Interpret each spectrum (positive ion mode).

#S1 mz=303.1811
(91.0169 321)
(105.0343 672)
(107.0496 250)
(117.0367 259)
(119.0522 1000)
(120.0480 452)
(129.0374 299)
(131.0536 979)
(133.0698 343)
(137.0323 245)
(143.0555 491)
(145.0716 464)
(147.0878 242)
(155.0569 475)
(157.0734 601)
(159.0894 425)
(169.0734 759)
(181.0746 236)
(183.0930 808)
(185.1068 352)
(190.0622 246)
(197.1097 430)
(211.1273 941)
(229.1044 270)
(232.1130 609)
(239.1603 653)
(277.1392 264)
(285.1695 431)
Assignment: Neutral losses: H2O to 285.1695. No confident formula. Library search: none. Observed at 3.2 min.

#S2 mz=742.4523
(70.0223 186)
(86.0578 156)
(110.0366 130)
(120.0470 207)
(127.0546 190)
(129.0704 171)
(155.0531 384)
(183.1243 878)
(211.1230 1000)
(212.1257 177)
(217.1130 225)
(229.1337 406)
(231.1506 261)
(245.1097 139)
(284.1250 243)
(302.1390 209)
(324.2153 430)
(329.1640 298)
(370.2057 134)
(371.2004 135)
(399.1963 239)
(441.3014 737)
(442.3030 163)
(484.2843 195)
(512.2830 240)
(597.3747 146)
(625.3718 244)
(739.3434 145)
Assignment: Best ion formula, uncertain: C38H60N7O8+. This spectrum alone may not be enough to confirm it. Observed at 3.6 min.
Structure candidates for C38H59N7O8 [M+H]+, most likely first: CCC(C)C(NC(=O)C(NC(=O)C1CCCN1C(=O)C(Cc1ccccc1)NC(=O)C1CCCN1C(=O)CN)C(C)CC)C(=O)NC(C(=O)O)C(C)C: 0.13; CCC(C)C(NC(=O)C1CCCN1C(=O)C(Cc1ccccc1)NC(=O)C1CCCN1C(=O)CN)C(=O)NC(CC(C)C)C(=O)NC(C(=O)O)C(C)C: 0.07; none of these: 0.80

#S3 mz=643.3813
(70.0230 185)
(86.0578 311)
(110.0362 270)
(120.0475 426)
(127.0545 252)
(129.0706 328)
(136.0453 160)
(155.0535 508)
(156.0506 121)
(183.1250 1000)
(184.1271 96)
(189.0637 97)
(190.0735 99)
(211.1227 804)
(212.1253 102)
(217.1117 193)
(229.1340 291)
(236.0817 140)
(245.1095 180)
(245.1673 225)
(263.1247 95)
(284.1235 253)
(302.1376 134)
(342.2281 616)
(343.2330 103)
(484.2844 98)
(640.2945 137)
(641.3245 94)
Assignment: Fragments with one fitting formula: 127.0545 C10H7+. No confident formula. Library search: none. Observed at 3.5 min.

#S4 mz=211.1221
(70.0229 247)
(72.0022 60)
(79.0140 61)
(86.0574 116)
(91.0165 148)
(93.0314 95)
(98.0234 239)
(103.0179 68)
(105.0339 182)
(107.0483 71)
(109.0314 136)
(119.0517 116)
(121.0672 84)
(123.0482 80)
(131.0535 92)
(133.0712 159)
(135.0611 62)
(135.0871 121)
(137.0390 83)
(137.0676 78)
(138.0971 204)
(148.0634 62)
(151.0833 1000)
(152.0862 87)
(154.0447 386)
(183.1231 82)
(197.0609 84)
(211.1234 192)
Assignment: No confident formula. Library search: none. Observed at 3.5 min.

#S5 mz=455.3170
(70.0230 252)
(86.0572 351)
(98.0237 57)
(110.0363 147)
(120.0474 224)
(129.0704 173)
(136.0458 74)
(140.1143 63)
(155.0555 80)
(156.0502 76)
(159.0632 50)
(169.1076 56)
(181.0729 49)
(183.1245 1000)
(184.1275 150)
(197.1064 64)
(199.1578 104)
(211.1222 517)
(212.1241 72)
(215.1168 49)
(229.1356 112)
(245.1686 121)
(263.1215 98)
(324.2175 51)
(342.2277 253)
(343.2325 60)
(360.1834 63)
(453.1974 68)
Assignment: Fragments with one fitting formula: 169.1076 C7H13N4O+, 98.0237 C4H4NO2+. No confident formula. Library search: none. Observed at 3.2 min.

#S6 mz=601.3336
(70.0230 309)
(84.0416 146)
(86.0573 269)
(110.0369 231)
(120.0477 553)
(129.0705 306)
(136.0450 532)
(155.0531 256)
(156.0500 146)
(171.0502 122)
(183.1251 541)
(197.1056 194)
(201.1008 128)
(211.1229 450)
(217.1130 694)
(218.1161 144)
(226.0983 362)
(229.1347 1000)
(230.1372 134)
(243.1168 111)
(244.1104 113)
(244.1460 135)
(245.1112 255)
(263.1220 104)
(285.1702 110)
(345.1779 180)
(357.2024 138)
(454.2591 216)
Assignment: No confident formula. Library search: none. Observed at 3.2 min.

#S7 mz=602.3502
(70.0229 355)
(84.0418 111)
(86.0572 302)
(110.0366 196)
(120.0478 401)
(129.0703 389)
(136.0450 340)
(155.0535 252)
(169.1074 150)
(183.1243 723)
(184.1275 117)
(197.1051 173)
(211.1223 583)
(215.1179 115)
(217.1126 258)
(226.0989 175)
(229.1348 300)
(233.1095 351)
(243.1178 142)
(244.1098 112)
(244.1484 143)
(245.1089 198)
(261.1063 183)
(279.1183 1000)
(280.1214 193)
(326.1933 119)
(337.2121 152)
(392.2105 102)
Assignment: No confident formula. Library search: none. Observed at 3.1 min.

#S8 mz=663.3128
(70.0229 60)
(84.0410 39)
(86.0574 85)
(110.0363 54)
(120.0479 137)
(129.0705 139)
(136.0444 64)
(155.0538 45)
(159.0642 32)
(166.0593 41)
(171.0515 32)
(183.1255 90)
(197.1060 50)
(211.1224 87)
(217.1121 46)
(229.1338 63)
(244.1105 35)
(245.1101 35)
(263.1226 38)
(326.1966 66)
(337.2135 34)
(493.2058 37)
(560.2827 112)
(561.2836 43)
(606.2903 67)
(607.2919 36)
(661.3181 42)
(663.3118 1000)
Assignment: No confident formula. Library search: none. Observed at 3.2 min.

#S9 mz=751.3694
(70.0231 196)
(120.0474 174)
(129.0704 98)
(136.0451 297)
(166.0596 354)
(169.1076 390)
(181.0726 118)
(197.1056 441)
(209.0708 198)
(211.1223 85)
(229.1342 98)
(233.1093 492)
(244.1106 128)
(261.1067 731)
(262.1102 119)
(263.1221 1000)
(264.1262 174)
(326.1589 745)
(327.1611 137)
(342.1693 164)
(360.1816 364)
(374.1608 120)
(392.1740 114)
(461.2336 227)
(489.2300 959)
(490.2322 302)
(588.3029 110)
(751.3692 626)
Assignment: Best ion formula, uncertain: C38H51N6O10+. This spectrum alone may not be enough to confirm it. Observed at 3.1 min.
Structure candidates for C38H50N6O10 [M+H]+, most likely first: CC(C)C(NC(=O)C1CCCN1C(=O)C(N)Cc1ccc(O)cc1)C(=O)NC(CCC(=O)O)C(=O)N1CCCC1C(=O)NC(Cc1ccccc1)C(=O)O: 0.35; none of these: 0.65

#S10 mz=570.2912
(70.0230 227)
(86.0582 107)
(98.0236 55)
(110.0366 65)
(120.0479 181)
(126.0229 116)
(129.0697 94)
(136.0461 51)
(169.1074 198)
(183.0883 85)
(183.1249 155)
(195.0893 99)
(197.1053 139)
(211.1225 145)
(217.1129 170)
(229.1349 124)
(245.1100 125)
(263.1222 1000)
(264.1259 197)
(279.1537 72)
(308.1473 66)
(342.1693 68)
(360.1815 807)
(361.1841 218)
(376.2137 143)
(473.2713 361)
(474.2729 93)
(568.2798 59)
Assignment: Fragments with one fitting formula: 98.0236 C4H4NO2+. No confident formula. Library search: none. Observed at 3.2 min.

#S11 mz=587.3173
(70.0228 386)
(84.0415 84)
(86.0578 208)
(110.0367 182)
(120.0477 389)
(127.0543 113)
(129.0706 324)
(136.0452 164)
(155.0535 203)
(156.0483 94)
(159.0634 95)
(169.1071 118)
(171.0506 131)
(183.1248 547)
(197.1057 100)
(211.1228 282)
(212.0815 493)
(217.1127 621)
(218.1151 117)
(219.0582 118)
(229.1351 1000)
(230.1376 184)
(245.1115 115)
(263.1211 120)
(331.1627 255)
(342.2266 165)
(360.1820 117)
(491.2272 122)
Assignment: Fragments with one fitting formula: 127.0543 C10H7+. No confident formula. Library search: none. Observed at 3.1 min.

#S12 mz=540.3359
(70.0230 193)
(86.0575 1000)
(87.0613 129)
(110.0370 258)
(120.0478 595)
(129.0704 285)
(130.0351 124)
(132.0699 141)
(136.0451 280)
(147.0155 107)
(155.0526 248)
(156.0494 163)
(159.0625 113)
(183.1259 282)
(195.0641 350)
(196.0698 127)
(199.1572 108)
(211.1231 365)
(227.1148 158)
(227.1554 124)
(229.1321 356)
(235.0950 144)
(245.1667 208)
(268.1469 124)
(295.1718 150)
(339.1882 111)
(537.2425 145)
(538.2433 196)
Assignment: No confident formula. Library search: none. Observed at 3.7 min.

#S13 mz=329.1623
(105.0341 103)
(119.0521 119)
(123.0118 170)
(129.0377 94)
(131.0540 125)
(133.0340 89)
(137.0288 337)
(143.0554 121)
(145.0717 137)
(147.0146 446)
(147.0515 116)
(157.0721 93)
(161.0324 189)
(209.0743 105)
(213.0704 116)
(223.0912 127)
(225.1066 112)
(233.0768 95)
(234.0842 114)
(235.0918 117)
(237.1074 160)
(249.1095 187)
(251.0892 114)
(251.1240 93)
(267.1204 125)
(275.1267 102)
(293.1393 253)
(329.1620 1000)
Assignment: Neutral losses: 2 H2O to 293.1393. No confident formula. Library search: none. Observed at 3.5 min.

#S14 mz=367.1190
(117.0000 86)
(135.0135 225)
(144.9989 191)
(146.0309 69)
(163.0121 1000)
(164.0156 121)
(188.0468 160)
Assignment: No confident formula. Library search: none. Observed at 3.3 min.

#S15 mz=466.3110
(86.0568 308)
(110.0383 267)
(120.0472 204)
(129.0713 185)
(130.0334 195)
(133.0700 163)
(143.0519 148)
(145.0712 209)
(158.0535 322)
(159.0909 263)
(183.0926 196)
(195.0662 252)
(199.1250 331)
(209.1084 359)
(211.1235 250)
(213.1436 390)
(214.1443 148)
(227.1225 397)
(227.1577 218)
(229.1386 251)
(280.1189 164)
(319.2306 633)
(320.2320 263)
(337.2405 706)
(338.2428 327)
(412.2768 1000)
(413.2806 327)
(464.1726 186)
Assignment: Neutral losses: 3 H2O to 412.2768. Fragments with one fitting formula: 159.0909 C10H11N2+. Commonly read as 159.0909 (tryptophan immonium), though other structures fit. No confident formula. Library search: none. Observed at 3.8 min.

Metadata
Source: Paenibacillus
Mass spectrometer: impact HD
Material: bacterial culture extract
Medium: Nutrient Broth
Time: 96 h
Treatment: coffee extract
Study: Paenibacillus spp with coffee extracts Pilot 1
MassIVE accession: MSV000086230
